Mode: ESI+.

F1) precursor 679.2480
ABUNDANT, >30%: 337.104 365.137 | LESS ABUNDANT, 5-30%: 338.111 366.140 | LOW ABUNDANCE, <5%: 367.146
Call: Formula candidates: C29H43O18+, score 0.30. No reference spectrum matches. Elutes at 10.9 min.

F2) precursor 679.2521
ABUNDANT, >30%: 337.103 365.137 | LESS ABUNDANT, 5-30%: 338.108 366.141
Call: Formula candidates: C40H39O10+, score 0.20. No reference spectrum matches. Elutes at 6.0 min.

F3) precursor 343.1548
ABUNDANT, >30%: 105.033 [C7H5O+] 163.076 [C10H11O2+] | LESS ABUNDANT, 5-30%: 145.071 149.013 164.078 215.023 341.269 | LOW ABUNDANCE, <5%: 149.059 [C9H9O2+]
Call: Tentatively Di(propylene glycol) dibenzoate, CC(COCC(C)OC(=O)c1ccccc1)OC(=O)c1ccccc1 (C20H22O5, [M+H]+). Class: Benzene and substituted derivatives. (p = 0.60). Elutes at 7.4 min.
Candidates for C20H22O5 [M+H]+, with the chance of each: Di(propylene glycol) dibenzoate, CC(COCC(C)OC(=O)c1ccccc1)OC(=O)c1ccccc1: 0.60 | 2-(2-benzoyloxypropoxy)propyl benzoate, CC(COC(=O)c1ccccc1)OCC(C)OC(=O)c1ccccc1: 0.11 | 3-(3-benzoyloxypropoxy)propyl benzoate, O=C(OCCCOCCCOC(=O)c1ccccc1)c1ccccc1: 0.10 | 2-(1-benzoyloxypropan-2-yloxy)propyl benzoate, CC(COC(=O)c1ccccc1)OC(C)COC(=O)c1ccccc1: 0.09 | not listed: 0.10

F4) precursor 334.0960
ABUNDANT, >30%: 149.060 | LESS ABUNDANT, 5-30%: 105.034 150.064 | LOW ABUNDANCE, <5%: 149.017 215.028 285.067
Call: No formula scored well. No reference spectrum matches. Elutes at 8.1 min.

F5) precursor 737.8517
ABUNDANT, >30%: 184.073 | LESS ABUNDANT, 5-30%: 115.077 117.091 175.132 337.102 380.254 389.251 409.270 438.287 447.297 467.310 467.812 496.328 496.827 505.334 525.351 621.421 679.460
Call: Fragments with one fitting formula: 115.077 C6H11O2+. No formula scored well. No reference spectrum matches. Elutes at 10.0 min.

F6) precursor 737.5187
ABUNDANT, >30%: 184.073 [C5H15NO4P+] | LESS ABUNDANT, 5-30%: 99.080 [C6H11O+] 117.090 [C6H13O2+] 175.132 [C9H19O3+] 185.075 186.123 380.248 409.268 438.291 447.290 467.311 467.811 496.334 525.354 525.860 554.369 583.393 [C31H56N2O6P+] 734.574
Call: A weak lead: SM 36:6;O3, C41H73N2O7P, [M+H]+. This scan alone may not settle the call. (p = 0.66). Elutes at 10.0 min.

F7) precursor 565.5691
ABUNDANT, >30%: 282.279 [C18H36NO+] 310.310 [C20H40NO+] 327.336 [C20H43N2O+] | LESS ABUNDANT, 5-30%: 281.293 [C18H37N2+] 283.283 284.282 299.306 [C18H39N2O+] 300.311 309.330 [C20H41N2+] 311.314 328.340 337.104 565.571 [C36H73N2O2+ (precursor)] | LOW ABUNDANCE, <5%: 563.376
Call: [M+H]+ of C36H72N2O2; probably N-[2-(hexadecanoylamino)ethyl]octadecanamide, CCCCCCCCCCCCCCCCCC(=O)NCCNC(=O)CCCCCCCCCCCCCCC or a near isomer. Class: Fatty Acyls. (p = 0.73). Elutes at 9.3 min.
Candidates for C36H72N2O2 [M+H]+, with the chance of each: N-[2-(hexadecanoylamino)ethyl]octadecanamide, CCCCCCCCCCCCCCCCCC(=O)NCCNC(=O)CCCCCCCCCCCCCCC: 0.73 | not listed: 0.27

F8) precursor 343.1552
ABUNDANT, >30%: 105.034 [C7H5O+] 163.075 [C10H11O2+] | LESS ABUNDANT, 5-30%: 106.038 164.078 | LOW ABUNDANCE, <5%: 149.058 [C9H9O2+]
Call: Tentatively Di(propylene glycol) dibenzoate, CC(COCC(C)OC(=O)c1ccccc1)OC(=O)c1ccccc1 (C20H22O5, [M+H]+). Class: Benzene and substituted derivatives. (p = 0.61). Elutes at 5.4 min.
Candidates for C20H22O5 [M+H]+, with the chance of each: Di(propylene glycol) dibenzoate, CC(COCC(C)OC(=O)c1ccccc1)OC(=O)c1ccccc1: 0.61 | 2-(2-benzoyloxypropoxy)propyl benzoate, CC(COC(=O)c1ccccc1)OCC(C)OC(=O)c1ccccc1: 0.11 | 3-(3-benzoyloxypropoxy)propyl benzoate, O=C(OCCCOCCCOC(=O)c1ccccc1)c1ccccc1: 0.10 | 2-(1-benzoyloxypropan-2-yloxy)propyl benzoate, CC(COC(=O)c1ccccc1)OC(C)COC(=O)c1ccccc1: 0.09 | not listed: 0.09

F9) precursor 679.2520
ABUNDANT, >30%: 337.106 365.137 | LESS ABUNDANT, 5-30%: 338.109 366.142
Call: Formula candidates: C40H39O10+, score 0.12. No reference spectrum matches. Elutes at 5.5 min.

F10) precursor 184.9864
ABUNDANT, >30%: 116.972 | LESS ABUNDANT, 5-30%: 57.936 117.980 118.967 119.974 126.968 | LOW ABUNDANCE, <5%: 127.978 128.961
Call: Reads as inorganic or metal-containing ion. (p = 0.80). Elutes at 10.4 min.

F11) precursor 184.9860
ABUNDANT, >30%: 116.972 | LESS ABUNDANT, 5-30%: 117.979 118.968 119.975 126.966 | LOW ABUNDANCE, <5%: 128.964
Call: Reads as inorganic or metal-containing ion. (p = 0.80). Elutes at 11.0 min.

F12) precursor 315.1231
ABUNDANT, >30%: 105.033 [C7H5O+] 149.060 [C9H9O2+] | LESS ABUNDANT, 5-30%: 150.064
Call: Tentatively Diethylene glycol dibenzoate, O=C(OCCOCCOC(=O)c1ccccc1)c1ccccc1 (C18H18O5, [M+H]+). (p = 0.56). Elutes at 5.4 min.
Candidates for C18H18O5 [M+H]+, with the chance of each: Diethylene glycol dibenzoate, O=C(OCCOCCOC(=O)c1ccccc1)c1ccccc1: 0.56 | not listed: 0.44

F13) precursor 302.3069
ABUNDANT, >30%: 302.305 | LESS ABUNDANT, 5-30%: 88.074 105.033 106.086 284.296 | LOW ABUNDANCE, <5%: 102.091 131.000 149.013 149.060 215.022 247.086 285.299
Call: Ion formula C18H40NO2+; adduct and structure open. Elutes at 6.1 min.

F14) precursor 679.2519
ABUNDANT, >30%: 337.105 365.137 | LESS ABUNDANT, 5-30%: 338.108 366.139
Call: Formula candidates: C40H39O10+, score 0.13. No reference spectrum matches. Elutes at 8.7 min.

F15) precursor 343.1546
ABUNDANT, >30%: 105.033 [C7H5O+] 163.076 [C10H11O2+] | LESS ABUNDANT, 5-30%: 106.034 149.011 164.078
Call: Tentatively Di(propylene glycol) dibenzoate, CC(COCC(C)OC(=O)c1ccccc1)OC(=O)c1ccccc1 (C20H22O5, [M+H]+). Class: Benzene and substituted derivatives. (p = 0.61). Elutes at 8.2 min.
Candidates for C20H22O5 [M+H]+, with the chance of each: Di(propylene glycol) dibenzoate, CC(COCC(C)OC(=O)c1ccccc1)OC(=O)c1ccccc1: 0.61 | 2-(2-benzoyloxypropoxy)propyl benzoate, CC(COC(=O)c1ccccc1)OCC(C)OC(=O)c1ccccc1: 0.11 | 3-(3-benzoyloxypropoxy)propyl benzoate, O=C(OCCCOCCCOC(=O)c1ccccc1)c1ccccc1: 0.10 | 2-(1-benzoyloxypropan-2-yloxy)propyl benzoate, CC(COC(=O)c1ccccc1)OC(C)COC(=O)c1ccccc1: 0.09 | not listed: 0.09

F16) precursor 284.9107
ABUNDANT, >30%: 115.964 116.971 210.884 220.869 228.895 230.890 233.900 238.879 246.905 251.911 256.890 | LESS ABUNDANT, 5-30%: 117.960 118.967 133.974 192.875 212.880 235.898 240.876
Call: Reads as inorganic or metal-containing ion. (p = 0.80). Elutes at 11.1 min.

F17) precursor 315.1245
ABUNDANT, >30%: 105.034 [C7H5O+] 149.060 [C9H9O2+] | LESS ABUNDANT, 5-30%: 150.064
Call: [M+H]+ of C18H18O5; probably Diethylene glycol dibenzoate, O=C(OCCOCCOC(=O)c1ccccc1)c1ccccc1 or a near isomer. (p = 0.89). Elutes at 9.4 min.
Candidates for C18H18O5 [M+H]+, with the chance of each: Diethylene glycol dibenzoate, O=C(OCCOCCOC(=O)c1ccccc1)c1ccccc1: 0.45 | not listed: 0.55

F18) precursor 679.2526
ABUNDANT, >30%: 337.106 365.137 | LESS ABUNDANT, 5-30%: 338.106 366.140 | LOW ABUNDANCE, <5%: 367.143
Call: Formula candidates: C40H39O10+, score 0.14. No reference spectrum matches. Elutes at 10.4 min.

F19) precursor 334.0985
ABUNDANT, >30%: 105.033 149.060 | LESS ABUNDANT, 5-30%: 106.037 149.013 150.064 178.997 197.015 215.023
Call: No formula scored well. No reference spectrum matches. Elutes at 7.5 min.

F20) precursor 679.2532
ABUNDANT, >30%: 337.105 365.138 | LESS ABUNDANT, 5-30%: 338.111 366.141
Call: Formula candidates: C40H39O10+, score 0.18. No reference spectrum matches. Elutes at 7.6 min.

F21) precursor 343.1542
ABUNDANT, >30%: 105.033 [C7H5O+] 163.076 [C10H11O2+] | LESS ABUNDANT, 5-30%: 106.039 164.080 215.024
Call: Tentatively Di(propylene glycol) dibenzoate, CC(COCC(C)OC(=O)c1ccccc1)OC(=O)c1ccccc1 (C20H22O5, [M+H]+). Class: Benzene and substituted derivatives. (p = 0.61). Elutes at 4.9 min.
Candidates for C20H22O5 [M+H]+, with the chance of each: Di(propylene glycol) dibenzoate, CC(COCC(C)OC(=O)c1ccccc1)OC(=O)c1ccccc1: 0.61 | 2-(2-benzoyloxypropoxy)propyl benzoate, CC(COC(=O)c1ccccc1)OCC(C)OC(=O)c1ccccc1: 0.11 | 3-(3-benzoyloxypropoxy)propyl benzoate, O=C(OCCCOCCCOC(=O)c1ccccc1)c1ccccc1: 0.10 | 2-(1-benzoyloxypropan-2-yloxy)propyl benzoate, CC(COC(=O)c1ccccc1)OC(C)COC(=O)c1ccccc1: 0.09 | not listed: 0.09

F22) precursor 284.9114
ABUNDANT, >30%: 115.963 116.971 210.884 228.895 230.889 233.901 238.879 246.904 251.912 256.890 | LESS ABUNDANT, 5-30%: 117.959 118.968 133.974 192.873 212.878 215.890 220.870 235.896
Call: Reads as inorganic or metal-containing ion. (p = 0.80). Elutes at 10.6 min.

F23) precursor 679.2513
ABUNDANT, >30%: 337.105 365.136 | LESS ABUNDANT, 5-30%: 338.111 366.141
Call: Tentative composition C38H40NaO10+. Another ion of the same compound would help confirm this. (p = 0.65). Elutes at 6.6 min.

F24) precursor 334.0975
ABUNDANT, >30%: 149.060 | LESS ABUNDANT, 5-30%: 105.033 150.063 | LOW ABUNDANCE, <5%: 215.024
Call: No formula scored well. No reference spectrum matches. Elutes at 4.8 min.

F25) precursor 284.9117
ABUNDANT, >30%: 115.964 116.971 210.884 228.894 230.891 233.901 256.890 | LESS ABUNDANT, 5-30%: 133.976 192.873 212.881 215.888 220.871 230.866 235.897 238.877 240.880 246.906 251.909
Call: Reads as inorganic or metal-containing ion. (p = 0.80). Elutes at 10.1 min.

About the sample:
Organism: Homo sapiens
Instrument: maXis
Preparation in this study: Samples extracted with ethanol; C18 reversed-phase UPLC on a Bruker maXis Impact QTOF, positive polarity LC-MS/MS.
This injection: clinical group: healthy late preterm infant; material: feces; method: C18 RP-UPLC maXis Impact positive mode
